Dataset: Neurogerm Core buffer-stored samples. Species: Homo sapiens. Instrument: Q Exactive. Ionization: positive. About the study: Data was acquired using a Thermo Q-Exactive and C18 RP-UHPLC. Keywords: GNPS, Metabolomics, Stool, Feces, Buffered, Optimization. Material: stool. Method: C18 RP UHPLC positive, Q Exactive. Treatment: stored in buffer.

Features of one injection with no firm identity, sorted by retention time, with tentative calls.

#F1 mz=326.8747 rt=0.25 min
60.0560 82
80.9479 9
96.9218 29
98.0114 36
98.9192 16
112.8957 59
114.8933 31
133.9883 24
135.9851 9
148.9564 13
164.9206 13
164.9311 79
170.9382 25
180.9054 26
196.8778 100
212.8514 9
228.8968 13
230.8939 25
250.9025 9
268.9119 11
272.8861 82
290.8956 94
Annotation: Reads as inorganic or metal-containing ion.

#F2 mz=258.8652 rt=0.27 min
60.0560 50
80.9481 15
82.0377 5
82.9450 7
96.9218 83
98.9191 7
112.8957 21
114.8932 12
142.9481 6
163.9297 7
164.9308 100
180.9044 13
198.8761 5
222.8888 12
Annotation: Reads as inorganic or metal-containing ion.

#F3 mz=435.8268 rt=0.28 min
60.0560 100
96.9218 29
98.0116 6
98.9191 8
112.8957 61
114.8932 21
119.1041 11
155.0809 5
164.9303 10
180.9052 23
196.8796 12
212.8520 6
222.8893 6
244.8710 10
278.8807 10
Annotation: Reads as inorganic or metal-containing ion.

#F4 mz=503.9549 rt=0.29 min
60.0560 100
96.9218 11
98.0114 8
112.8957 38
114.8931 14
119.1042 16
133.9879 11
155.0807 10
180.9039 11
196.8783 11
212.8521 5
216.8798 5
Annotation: Reads as inorganic or metal-containing ion.

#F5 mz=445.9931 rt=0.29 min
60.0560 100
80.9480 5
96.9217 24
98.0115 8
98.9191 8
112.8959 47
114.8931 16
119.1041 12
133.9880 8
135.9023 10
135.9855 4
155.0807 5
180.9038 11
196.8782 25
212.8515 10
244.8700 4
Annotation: Reads as inorganic or metal-containing ion.

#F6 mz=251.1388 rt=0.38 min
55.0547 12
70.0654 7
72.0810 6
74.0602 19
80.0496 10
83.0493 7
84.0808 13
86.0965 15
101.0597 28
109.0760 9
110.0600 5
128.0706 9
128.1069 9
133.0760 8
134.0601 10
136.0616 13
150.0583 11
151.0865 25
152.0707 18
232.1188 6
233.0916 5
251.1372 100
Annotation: Small ions: 152.0707 C8H10NO2+, 151.0865 C8H11N2O+, 133.0760 C8H9N2+, 128.1069 C7H14NO+, 128.0706 C6H10NO2+, 110.0600 C6H8NO+, 109.0760 C6H9N2+, 101.0597 C5H9O2+, 86.0965 C5H12N+, 84.0808 C5H10N+, 83.0493 C5H7O+, 80.0496 C5H6N+, 74.0602 C3H8NO+, 72.0810 C4H10N+, 70.0654 C4H8N+, 55.0547 C4H7+. Possible markers: 86.0965 (leucine or isoleucine immonium), 84.0808 (lysine or pipecolate immonium), 70.0654 (proline immonium). Formula candidates: C13H19N2O3+ (83% of fragment height).

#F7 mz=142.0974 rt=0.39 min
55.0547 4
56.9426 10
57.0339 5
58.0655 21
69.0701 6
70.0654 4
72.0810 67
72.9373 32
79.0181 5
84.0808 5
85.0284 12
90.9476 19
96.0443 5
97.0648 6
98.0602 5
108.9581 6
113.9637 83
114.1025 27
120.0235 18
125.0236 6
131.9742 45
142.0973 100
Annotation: Tentative composition C6H12N3O+. The call may need more than this one scan.

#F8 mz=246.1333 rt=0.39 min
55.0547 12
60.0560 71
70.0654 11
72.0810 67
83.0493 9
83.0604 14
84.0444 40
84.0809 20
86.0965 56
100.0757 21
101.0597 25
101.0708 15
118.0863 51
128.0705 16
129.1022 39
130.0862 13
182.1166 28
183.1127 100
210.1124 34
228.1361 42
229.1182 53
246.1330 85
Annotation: C11H20NO5+; most likely C11H19NO5 as [M+H]+. No structure assigned.
Annotated peaks: 55.0547: C4H7+; 70.0654: C4H8N+; 72.0810: C4H10N+; 83.0493: C5H7O+; 84.0444: C4H6NO+; 84.0809: C5H10N+; 86.0965: C5H12N+; 100.0757: C5H10NO+; 101.0597: C5H9O2+; 118.0863: C5H12NO2+; 128.0705: C6H10NO2+; 130.0862: C6H12NO2+; 182.1166: C10H16NO2+ (CH2O2 + H2O lost); 210.1124: C11H16NO3+ (2 H2O lost); 246.1330: precursor
